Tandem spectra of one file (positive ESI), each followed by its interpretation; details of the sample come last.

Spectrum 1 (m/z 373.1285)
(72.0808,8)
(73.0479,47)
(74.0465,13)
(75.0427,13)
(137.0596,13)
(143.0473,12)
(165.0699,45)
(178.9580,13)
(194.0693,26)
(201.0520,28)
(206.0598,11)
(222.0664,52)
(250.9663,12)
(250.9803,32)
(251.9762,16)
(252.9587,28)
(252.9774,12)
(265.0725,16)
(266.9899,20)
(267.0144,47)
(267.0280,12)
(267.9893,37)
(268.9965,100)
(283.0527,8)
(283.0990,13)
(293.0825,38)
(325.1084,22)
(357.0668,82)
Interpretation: Ion formula probably C20H21O7+. This scan alone may not settle the call. Much of the strong signal is not assigned to this ion. Observed at 15.5 min.

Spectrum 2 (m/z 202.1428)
(69.0711,18)
(82.0672,5)
(86.0972,100) [C5H12N+]
(128.1088,41)
(160.1282,5)
(174.0589,5)
Interpretation: C10H20NO3+; most likely C10H19NO3 as [M+H]+. No structure assigned. This scan alone may not settle the call. Observed at 15.6 min.
Structure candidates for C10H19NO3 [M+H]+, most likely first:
3-methyl-2-(2-methylpropanoylamino)pentanoic acid, CCC(C)C(NC(=O)C(C)C)C(=O)O 0.13
ethyl (2S,3S)-2-acetamido-3-methylpentanoate, CCOC(=O)C(NC(C)=O)C(C)CC 0.04
ethyl (2S)-2-acetamido-4-methylpentanoate, CCOC(=O)C(CC(C)C)NC(C)=O 0.03
something else 0.80

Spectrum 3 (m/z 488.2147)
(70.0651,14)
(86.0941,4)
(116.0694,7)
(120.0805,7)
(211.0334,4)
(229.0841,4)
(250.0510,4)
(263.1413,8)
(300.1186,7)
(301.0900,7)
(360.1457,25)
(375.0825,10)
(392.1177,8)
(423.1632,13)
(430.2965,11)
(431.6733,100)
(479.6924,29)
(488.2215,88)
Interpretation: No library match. No formula scored well. Low-mass fragments fit 120.0805 C8H10N+, 70.0651 C4H8N+. Observed at 15.6 min.

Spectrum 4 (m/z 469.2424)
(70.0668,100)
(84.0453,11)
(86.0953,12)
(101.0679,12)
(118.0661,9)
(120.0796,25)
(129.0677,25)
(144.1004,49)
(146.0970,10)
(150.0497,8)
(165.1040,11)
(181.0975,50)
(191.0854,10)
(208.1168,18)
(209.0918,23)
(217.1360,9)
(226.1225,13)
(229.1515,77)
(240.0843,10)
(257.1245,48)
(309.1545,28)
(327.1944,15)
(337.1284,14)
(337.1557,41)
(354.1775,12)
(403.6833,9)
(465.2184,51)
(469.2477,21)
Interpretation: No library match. No formula scored well. Low-mass fragments fit 146.0970 C10H12N+, 118.0661 C8H8N+, 84.0453 C4H6NO+. Observed at 15.6 min.

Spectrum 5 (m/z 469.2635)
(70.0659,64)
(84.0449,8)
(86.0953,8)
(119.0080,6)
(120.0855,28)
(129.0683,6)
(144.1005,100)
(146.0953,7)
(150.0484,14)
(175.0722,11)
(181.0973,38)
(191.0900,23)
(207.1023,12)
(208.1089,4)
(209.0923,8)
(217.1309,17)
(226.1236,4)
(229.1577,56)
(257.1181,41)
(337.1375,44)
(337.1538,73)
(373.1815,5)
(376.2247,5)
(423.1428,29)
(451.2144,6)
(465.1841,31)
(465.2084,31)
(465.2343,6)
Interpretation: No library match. No formula scored well. Low-mass fragments fit 84.0449 C4H6NO+, 70.0659 C4H8N+. Commonly read as 70.0659 (proline immonium), though other structures fit. Observed at 15.6 min.

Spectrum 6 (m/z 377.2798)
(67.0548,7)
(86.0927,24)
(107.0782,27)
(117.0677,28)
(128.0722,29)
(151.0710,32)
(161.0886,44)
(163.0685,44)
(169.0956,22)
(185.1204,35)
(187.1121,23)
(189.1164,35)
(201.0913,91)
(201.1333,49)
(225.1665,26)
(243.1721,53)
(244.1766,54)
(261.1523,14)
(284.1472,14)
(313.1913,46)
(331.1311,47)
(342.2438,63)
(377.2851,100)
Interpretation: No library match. No formula scored well. Precursor loses H2O + NH3 to 342.2438. Low-mass fragments fit 67.0548 C5H7+. Observed at 15.6 min.

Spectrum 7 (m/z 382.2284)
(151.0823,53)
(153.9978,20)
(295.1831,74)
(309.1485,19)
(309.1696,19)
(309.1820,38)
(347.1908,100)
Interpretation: The ion is C17H33N3NaO5+. Another ion of the same compound would help confirm this. Observed at 15.6 min.

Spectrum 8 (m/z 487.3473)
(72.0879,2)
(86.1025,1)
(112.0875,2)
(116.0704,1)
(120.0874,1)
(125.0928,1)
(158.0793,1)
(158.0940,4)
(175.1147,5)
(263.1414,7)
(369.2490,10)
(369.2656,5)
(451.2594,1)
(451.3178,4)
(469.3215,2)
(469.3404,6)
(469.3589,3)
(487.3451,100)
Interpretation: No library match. Ranked ion formulas (unconfirmed): C24H47N4O6+ 0.15. Precursor loses H2O to 469.3404. Low-mass fragments fit 116.0704 C5H10NO2+. Observed at 15.6 min.

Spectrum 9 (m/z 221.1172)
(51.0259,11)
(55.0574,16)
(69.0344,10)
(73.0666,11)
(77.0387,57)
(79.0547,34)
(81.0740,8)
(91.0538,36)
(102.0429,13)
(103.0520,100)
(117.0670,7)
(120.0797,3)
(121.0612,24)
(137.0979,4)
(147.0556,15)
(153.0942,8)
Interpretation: The ion is C13H17O3+. Much of the strong signal is not assigned to this ion. Observed at 15.6 min.

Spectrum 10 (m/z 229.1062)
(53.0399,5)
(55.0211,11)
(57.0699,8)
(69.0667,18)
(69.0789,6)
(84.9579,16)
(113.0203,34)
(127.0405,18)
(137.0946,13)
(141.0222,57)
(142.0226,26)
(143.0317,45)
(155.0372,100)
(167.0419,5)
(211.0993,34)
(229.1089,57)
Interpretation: Ion formula probably C11H17O5+. This scan alone may not settle the call. Much of the strong signal is not assigned to this ion. Observed at 15.6 min.

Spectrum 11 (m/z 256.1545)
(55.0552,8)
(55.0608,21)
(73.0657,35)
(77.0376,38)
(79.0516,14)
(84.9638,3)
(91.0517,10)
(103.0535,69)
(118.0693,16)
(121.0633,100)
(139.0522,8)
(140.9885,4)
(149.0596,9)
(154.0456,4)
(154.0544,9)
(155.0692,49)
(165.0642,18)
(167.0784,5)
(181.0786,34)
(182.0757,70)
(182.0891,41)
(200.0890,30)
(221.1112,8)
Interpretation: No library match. No formula scored well. Low-mass fragments fit 73.0657 C4H9O+, 55.0552 C4H7+. Observed at 15.6 min.

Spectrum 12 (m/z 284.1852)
(71.0500,26) [C4H7O+]
(73.0669,4)
(86.0975,61) [C5H12N+]
(99.0424,26)
(101.0589,26) [C5H9O2+]
(105.0348,10) [C7H5O+]
(128.0650,15)
(130.0599,22)
(144.0809,29) [C10H10N+]
(149.0604,4)
(153.0156,8)
(156.0775,100)
(168.0836,33)
(170.0769,17)
(170.1014,17)
(196.0738,22) [C10H12O4+•]
(284.1859,65) [C15H26NO4+ (precursor)]
Interpretation: Ion formula probably C15H26NO4+. Observed at 15.7 min.

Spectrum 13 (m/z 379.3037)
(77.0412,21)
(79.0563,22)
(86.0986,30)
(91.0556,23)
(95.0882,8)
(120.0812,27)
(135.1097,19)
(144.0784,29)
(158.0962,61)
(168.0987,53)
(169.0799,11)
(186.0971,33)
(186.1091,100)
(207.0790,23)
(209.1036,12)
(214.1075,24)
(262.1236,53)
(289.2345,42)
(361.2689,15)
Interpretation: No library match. No formula scored well. Low-mass fragments fit 158.0962 C11H12N+, 120.0812 C8H10N+. Commonly read as 120.0812 (phenylalanine immonium), though other structures fit. Observed at 15.7 min.

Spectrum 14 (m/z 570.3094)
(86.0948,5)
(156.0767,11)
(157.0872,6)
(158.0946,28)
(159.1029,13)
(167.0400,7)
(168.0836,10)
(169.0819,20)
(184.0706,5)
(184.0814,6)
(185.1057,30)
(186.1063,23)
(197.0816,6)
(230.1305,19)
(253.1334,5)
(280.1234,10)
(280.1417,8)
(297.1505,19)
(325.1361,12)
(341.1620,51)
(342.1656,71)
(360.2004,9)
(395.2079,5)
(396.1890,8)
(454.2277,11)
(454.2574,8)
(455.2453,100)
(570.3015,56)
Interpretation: C29H41N6O6+; most likely C29H40N6O6 as [M+H]+. No structure assigned. The selected precursor is its M+1 isotope peak. Observed at 15.7 min.

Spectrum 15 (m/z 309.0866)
(167.0713,4)
(177.0534,5)
(178.0596,4)
(180.0790,15)
(192.0641,5)
(203.0531,4)
(204.0741,4)
(205.0761,27) [C14H9N2+]
(206.0827,41)
(207.0957,9)
(216.0683,7)
(217.0858,4)
(234.0761,3)
(235.0869,10) [C15H11N2O+ (C2H2O3 lost)]
(263.0826,100) [C16H11N2O2+ (CH2O2 lost)]
(291.0757,21) [C17H11N2O3+ (H2O lost)]
(309.0874,9) [C17H13N2O4+ (precursor)]
Interpretation: Tentatively Flazin, O=C(O)c1cc2c([nH]c3ccccc32)c(-c2ccc(CO)o2)n1 (C17H12N2O4, [M+H]+). Observed at 15.7 min.
Structure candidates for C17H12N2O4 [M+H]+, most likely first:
Flazin, O=C(O)c1cc2c([nH]c3ccccc32)c(-c2ccc(CO)o2)n1 0.50
O=C1c2ncccc2-c2[nH]c(=O)c3cc(CO)c(CO)cc3c21 0.03
something else 0.47

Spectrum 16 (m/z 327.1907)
(70.0706,4)
(79.0550,3)
(84.0443,8) [C4H6NO+]
(98.9859,11)
(126.0903,41)
(152.0509,4)
(154.0855,100) [C8H12NO2+]
(175.0153,5)
(215.0257,5)
(233.0371,4)
(235.1408,7)
(251.0490,5)
(253.1529,34)
(327.1886,23) [C16H27N2O5+ (precursor)]
Interpretation: Ion formula probably C16H27N2O5+. Observed at 15.7 min.

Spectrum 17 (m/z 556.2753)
(70.0665,4)
(86.0954,6)
(116.0696,16)
(139.0430,4)
(144.0780,44) [C5H10N3O2+]
(154.0634,9)
(171.0895,49)
(182.0565,5) [C7H8N3O3+]
(229.1542,43) [C11H21N2O3+]
(245.1881,6) [C12H25N2O3+]
(270.1503,6) [C17H20NO2+]
(300.1310,23)
(310.1107,4) [C7H16N7O7+]
(311.0970,13)
(328.1339,100)
(413.2252,8) [C15H33N4O9+]
(441.2046,80)
(441.2218,13)
(538.2546,6)
(538.3218,9)
(556.2742,41) [C23H38N7O9+ (precursor)]
Interpretation: Ion formula probably C23H38N7O9+. The call may need more than this one scan. Observed at 15.7 min.

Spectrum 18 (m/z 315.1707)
(70.0688,4)
(103.0548,3)
(118.0661,9) [C8H8N+]
(119.0733,22) [C8H9N+•]
(131.0513,4)
(153.1042,5)
(156.0780,4)
(165.0758,4)
(172.1107,10)
(181.0961,4)
(190.1227,100) [C12H16NO+]
(297.1867,3)
(315.1680,28) [C18H23N2O3+ (precursor)]
Interpretation: C18H23N2O3+; most likely C18H22N2O3 as [M+H]+. No structure assigned. Observed at 15.7 min.

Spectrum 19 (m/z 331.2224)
(69.0722,9)
(70.0662,11) [C4H8N+]
(76.0387,4) [C2H6NO2+]
(86.0946,8)
(98.0957,12) [C6H12N+]
(98.9909,4)
(105.0716,9)
(120.0814,6) [C8H10N+]
(132.0793,3)
(144.1013,100) [C7H14NO2+]
(160.1342,9) [C8H18NO2+]
(172.1318,5)
(188.1447,22) [C13H18N+]
(234.1490,73) [C14H20NO2+ (C2H11NO3 lost)]
(313.0225,4)
(313.1498,7)
(331.2246,5) [C16H31N2O5+ (precursor)]
Interpretation: Ion formula probably C16H31N2O5+. Observed at 15.7 min.

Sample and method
Source given for the study: vinegar
Acquired on: Agilent 5977B,  TripleTOF5600
Material: commercial vinegar
Dataset: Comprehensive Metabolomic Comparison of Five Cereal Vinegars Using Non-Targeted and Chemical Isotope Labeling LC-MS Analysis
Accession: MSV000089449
